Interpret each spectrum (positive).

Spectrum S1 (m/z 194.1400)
VS, 50-100%: 111.092 [C6H11N2+ (C3H5N3 lost)] 112.087 [C5H10N3+ (C4H6N2 lost)] 136.087 [C7H10N3+ (C2H6N2 lost)] 153.055 153.113 [C7H13N4+ (C2H3N lost)] 177.113 194.140 [C9H16N5+ (precursor)]. S, 15-50%: 110.071 [C5H8N3+ (C4H8N2 lost)] 151.097 [C7H11N4+ (C2H5N lost)] 152.118 [C8H14N3+ (CH2N2 lost)].
ID: Tentative composition C9H16N5+. Estimated probability 0.88. tR 11.3 min.

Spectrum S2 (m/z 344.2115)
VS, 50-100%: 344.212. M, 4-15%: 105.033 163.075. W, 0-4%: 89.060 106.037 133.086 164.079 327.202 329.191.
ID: Low-mass fragments fit 133.086 C6H13O3+, 89.060 C4H9O2+. Possible markers: 89.060 (polyethylene glycol unit). tR 11.3 min.

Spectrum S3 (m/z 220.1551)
VS, 50-100%: 137.082 [C6H9N4+ (C5H9N lost)] 179.093 220.155 [C11H18N5+ (precursor)]. S, 15-50%: 110.071 [C5H8N3+] 112.087 [C5H10N3+] 136.087 [C7H10N3+ (C4H8N2 lost)] 161.082 [C8H9N4+ (C3H9N lost)] 177.113 178.109 [C8H12N5+ (C3H6 lost)] 179.129 [C9H15N4+ (C2H3N lost)].
ID: Tentative composition C11H18N5+. Estimated probability 0.52. tR 11.3 min.

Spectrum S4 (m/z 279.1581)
VS, 50-100%: 149.023 [C8H5O3+]. M, 4-15%: 57.070 [C4H9+] 59.049 [C3H7O+] 87.044 [C4H7O2+] 90.976 167.033 [C8H7O4+] 219.057 234.146 239.103 279.159 [C16H23O4+ (precursor)].
ID: [M+H]+ of C16H22O4; a weak lead is MEHP, CCCCC(CC)COC(=O)c1ccccc1C(=O)O or something close to it. Class: Benzene and substituted derivatives. Estimated probability 0.51. tR 11.3 min.
Ranked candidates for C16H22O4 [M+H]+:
- Dibutyl phthalate, CCCCOC(=O)c1ccccc1C(=O)OCCCC 0.30
- MEHP, CCCCC(CC)COC(=O)c1ccccc1C(=O)O 0.07
- Diisobutyl phthalate, CC(C)COC(=O)c1ccccc1C(=O)OCC(C)C 0.05
- other 0.58

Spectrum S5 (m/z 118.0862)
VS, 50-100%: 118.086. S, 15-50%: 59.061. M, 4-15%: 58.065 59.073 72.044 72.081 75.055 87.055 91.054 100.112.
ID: The ion is C5H12NO2+. tR 11.4 min.

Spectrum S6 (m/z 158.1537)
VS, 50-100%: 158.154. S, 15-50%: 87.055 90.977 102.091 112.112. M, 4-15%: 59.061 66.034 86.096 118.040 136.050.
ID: C9H20NO+; most likely C9H19NO as [M+H]+. No structure assigned. tR 11.4 min.

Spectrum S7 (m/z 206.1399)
VS, 50-100%: 165.113 [C8H13N4+ (C2H3N lost)] 206.140 [C10H16N5+ (precursor)]. S, 15-50%: 73.065 116.053 124.087 [C6H10N3+ (C4H6N2 lost)] 137.082 [C6H9N4+ (C4H7N lost)] 148.087 [C8H10N3+ (C2H6N2 lost)] 164.093 [C7H10N5+ (C3H6 lost)] 165.077 189.113 [C10H13N4+ (NH3 lost)].
ID: Tentative composition C10H16N5+. Estimated probability 0.88. tR 11.4 min.

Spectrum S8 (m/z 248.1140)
VS, 50-100%: 124.087 [C6H10N3+]. S, 15-50%: 161.082 [C8H9N4+ (C3H5NO2 lost)] 179.093 [C8H11N4O+ (C3H3NO lost)]. M, 4-15%: 125.091 137.082 [C6H9N4+] 148.087 [C8H10N3+] 202.109 [C10H12N5+ (CH2O2 lost)] 207.087 [C9H11N4O2+ (C2H3N lost)] 220.119 [C10H14N5O+ (CO lost)]. W, 0-4%: 165.113.
ID: Tentative composition C11H14N5O2+. Estimated probability 0.61. tR 11.4 min.

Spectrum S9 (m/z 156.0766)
VS, 50-100%: 98.047 110.071 [C5H8N3+ (CH2O2 lost)] 114.091 139.074 [C6H9N3O+•]. S, 15-50%: 69.045 [C3H5N2+ (C3H5NO2 lost)] 97.076 [C5H9N2+ (CHNO2 lost)] 138.102. M, 4-15%: 111.092 112.087 [C5H10N3+ (CO2 lost)] 114.103.
ID: [M+H]+ of C6H9N3O2; best candidate, uncertain: histidine, NC(Cc1c[nH]cn1)C(=O)O. Estimated probability 0.56. tR 11.4 min.
Ranked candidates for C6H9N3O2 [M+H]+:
- histidine, NC(Cc1c[nH]cn1)C(=O)O 0.56
- other 0.44

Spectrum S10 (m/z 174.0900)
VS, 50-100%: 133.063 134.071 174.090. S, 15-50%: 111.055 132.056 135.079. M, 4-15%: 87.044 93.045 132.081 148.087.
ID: Low-mass fragments fit 134.071 C7H8N3+, 132.081 C9H10N+, 132.056 C7H6N3+. tR 11.5 min.

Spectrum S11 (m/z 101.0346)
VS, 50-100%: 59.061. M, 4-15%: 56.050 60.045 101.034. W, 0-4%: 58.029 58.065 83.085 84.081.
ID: The ion is C3H5N2O2+. A better scan would help confirm this. Some main peaks are unassigned, so the spectrum may be mixed. tR 11.5 min.

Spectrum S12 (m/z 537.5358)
VS, 50-100%: 282.278 [C18H36NO+]. S, 15-50%: 281.295 [C18H37N2+] 299.305 [C18H39N2O+]. M, 4-15%: 283.283 537.537 [C34H69N2O2+ (precursor)]. W, 0-4%: 300.309.
ID: [M+H]+ of C34H68N2O2; a weak lead is N-[2-(hexadecanoylamino)ethyl]hexadecanamide, CCCCCCCCCCCCCCCC(=O)NCCNC(=O)CCCCCCCCCCCCCCC or something close to it. Class: Fatty Acyls. Estimated probability 0.68. tR 11.5 min.
Ranked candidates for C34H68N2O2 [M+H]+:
- N-[2-(hexadecanoylamino)ethyl]hexadecanamide, CCCCCCCCCCCCCCCC(=O)NCCNC(=O)CCCCCCCCCCCCCCC 0.68
- other 0.32

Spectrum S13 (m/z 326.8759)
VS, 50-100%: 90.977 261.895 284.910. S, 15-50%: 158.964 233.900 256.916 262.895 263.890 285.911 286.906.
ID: Reads as inorganic or metal-containing ion. Estimated probability 0.80. tR 11.5 min.

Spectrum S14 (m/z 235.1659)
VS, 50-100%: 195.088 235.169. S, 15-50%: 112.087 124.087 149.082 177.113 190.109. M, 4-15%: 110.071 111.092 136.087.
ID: Precursor loses C2H7N to 190.109. Low-mass fragments fit 136.087 C7H10N3+, 124.087 C6H10N3+, 112.087 C5H10N3+, 110.071 C5H8N3+. Possible markers: 110.071 (histidine immonium). tR 11.5 min.

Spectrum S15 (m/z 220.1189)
VS, 50-100%: 137.082 [C6H9N4+ (C4H5NO lost)] 179.093 [C8H11N4O+ (C2H3N lost)]. S, 15-50%: 110.071 [C5H8N3+] 112.087 [C5H10N3+] 136.087 [C7H10N3+ (C3H4N2O lost)] 161.082 [C8H9N4+ (C2H5NO lost)] 177.113 178.108 [C8H12N5+ (C2H2O lost)] 179.128 220.119 [C10H14N5O+ (precursor)].
ID: Tentative composition C10H14N5O+. Estimated probability 0.69. tR 11.5 min.

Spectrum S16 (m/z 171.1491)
VS, 50-100%: 89.071 [C3H9N2O+ (C6H10 lost)] 171.149 [C9H19N2O+ (precursor)]. S, 15-50%: 72.044 [C3H6NO+ (C6H13N lost)] 130.159. M, 4-15%: 83.085 [C6H11+ (C3H8N2O lost)]. W, 0-4%: 55.054 84.044 126.102 130.050 154.134.
ID: C9H19N2O+; most likely C9H18N2O as [M+H]+. No structure assigned. Estimated probability 0.89. tR 11.5 min.
Ranked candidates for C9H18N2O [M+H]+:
- 3-Cyclohexyl-1,1-dimethylurea, CN(C)C(=O)NC1CCCCC1 0.25
- other 0.75

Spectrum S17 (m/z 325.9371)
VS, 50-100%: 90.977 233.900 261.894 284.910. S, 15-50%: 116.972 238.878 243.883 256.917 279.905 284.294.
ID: Reads as inorganic or metal-containing ion. Estimated probability 0.80. tR 11.5 min.

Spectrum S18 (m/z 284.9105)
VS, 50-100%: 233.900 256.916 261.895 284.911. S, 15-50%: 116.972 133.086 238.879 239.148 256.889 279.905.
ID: Reads as inorganic or metal-containing ion. Estimated probability 0.80. tR 11.5 min.

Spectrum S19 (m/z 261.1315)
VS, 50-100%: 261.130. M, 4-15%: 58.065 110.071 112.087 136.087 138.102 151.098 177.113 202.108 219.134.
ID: Tentative composition C10H22NaO6+. This ion alone may not settle the call. tR 11.5 min.

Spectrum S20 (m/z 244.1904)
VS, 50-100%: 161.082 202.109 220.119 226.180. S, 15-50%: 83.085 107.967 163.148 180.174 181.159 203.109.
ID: C13H26NO3+; most likely C13H25NO3 as [M+H]+. No structure assigned. tR 11.6 min.

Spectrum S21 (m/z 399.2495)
VS, 50-100%: 372.207. S, 15-50%: 57.070 [C4H9+ from *CCCC] 73.028 [C3H5O2+] 101.096 [C6H13O+ from *CCOCCCC] 199.073 [C6H16O5P+] 299.161 [C12H28O6P+ from *OP(=O)(OCCOCCCC)OCCOCCCC]. M, 4-15%: 55.055 [C4H7+] 83.086 [C6H11+] 133.086 [C6H13O3+] 311.295.
ID: Tri(butoxyethyl)phosphate, CCCCOCCOP(=O)(OCCOCCCC)OCCOCCCC; C18H39O7P, [M+H]+. No standard was run. Estimated probability 0.93. tR 11.6 min.
Ranked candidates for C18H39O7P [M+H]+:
- Tri(butoxyethyl)phosphate, CCCCOCCOP(=O)(OCCOCCCC)OCCOCCCC 0.93
- other 0.07

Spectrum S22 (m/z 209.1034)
VS, 50-100%: 163.098 [C8H11N4+ (CH2O2 lost)] 169.049. S, 15-50%: 81.070 [C6H9+] 97.076 [C5H9N2+] 111.092 [C6H11N2+ (C3H2N2O2 lost)] 122.071 [C6H8N3+ (C3H5NO2 lost)] 125.082 [C5H9N4+ (C4H4O2 lost)] 150.103 [C8H12N3+ (CHNO2 lost)] 164.082 [C8H10N3O+ (CH3NO lost)] 209.103 [C9H13N4O2+ (precursor)].
ID: Tentative composition C9H13N4O2+. A better scan would help confirm this. Estimated probability 0.76. tR 11.6 min.

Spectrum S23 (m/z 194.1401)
VS, 50-100%: 112.087 [C5H10N3+ (C4H6N2 lost)] 136.087 [C7H10N3+ (C2H6N2 lost)] 151.098 [C7H11N4+ (C2H5N lost)] 153.054 153.113 [C7H13N4+ (C2H3N lost)] 177.113 194.140 [C9H16N5+ (precursor)]. S, 15-50%: 110.071 [C5H8N3+ (C4H8N2 lost)] 111.092 [C6H11N2+ (C3H5N3 lost)] 152.118 [C8H14N3+ (CH2N2 lost)].
ID: Tentative composition C9H16N5+. Estimated probability 0.88. tR 11.7 min.

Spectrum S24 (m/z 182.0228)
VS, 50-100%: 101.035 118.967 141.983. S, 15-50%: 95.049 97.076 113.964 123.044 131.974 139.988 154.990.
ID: Low-mass fragments fit 101.035 C3H5N2O2+. tR 11.7 min.

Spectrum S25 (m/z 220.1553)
VS, 50-100%: 137.082 [C6H9N4+ (C5H9N lost)] 179.093. S, 15-50%: 110.071 [C5H8N3+] 112.087 [C5H10N3+] 136.087 [C7H10N3+ (C4H8N2 lost)] 161.082 [C8H9N4+ (C3H9N lost)] 177.114 178.108 [C8H12N5+ (C3H6 lost)] 179.128 [C9H15N4+ (C2H3N lost)] 220.154 [C11H18N5+ (precursor)].
ID: Tentative composition C11H18N5+. Estimated probability 0.52. tR 11.7 min.

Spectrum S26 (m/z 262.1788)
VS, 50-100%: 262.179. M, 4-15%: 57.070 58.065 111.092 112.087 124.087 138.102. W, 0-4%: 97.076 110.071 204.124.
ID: Low-mass fragments fit 112.087 C5H10N3+, 111.092 C6H11N2+, 97.076 C5H9N2+, 58.065 C3H8N+, 57.070 C4H9+. Tentative formulas, best first: C11H25ClN5+ (score 0.11, explains 68%). tR 11.7 min.

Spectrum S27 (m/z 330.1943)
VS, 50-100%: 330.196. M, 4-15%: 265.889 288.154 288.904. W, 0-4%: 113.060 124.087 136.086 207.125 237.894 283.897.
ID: Low-mass fragments fit 124.087 C6H10N3+, 113.060 C6H9O2+. tR 11.7 min.

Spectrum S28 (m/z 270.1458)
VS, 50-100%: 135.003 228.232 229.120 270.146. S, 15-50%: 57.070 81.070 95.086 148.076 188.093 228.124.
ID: Low-mass fragments fit 95.086 C7H11+, 81.070 C6H9+, 57.070 C4H9+. tR 11.7 min.

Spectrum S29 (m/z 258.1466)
VS, 50-100%: 258.146 [C12H16N7+ (precursor)]. S, 15-50%: 58.065 [C3H8N+] 110.071 [C5H8N3+] 122.071 [C6H8N3+] 136.087 [C7H10N3+] 142.159 151.098 [C7H11N4+] 175.098 [C9H11N4+ (C3H5N3 lost)] 216.124 [C11H14N5+ (CH2N2 lost)] 217.120 [C10H13N6+ (C2H3N lost)].
ID: Tentative composition C12H16N7+. This ion alone may not settle the call. Estimated probability 0.71. tR 11.7 min.

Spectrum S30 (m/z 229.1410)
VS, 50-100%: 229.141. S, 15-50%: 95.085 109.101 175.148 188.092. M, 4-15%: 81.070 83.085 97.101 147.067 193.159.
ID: No annotation. tR 11.7 min.

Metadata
Source given for the study: built environment
MS platform: Q Exactive
Preparation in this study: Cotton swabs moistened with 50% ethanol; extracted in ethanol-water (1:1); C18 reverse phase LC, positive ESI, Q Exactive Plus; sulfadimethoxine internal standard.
Material: metal surface swab
Method: C18 positive ESI Q Exactive Plus
Surface location: building_door_handle
Extract: 50% ethanol
Setting: research building
Project: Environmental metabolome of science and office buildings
Tags: built environment
MassIVE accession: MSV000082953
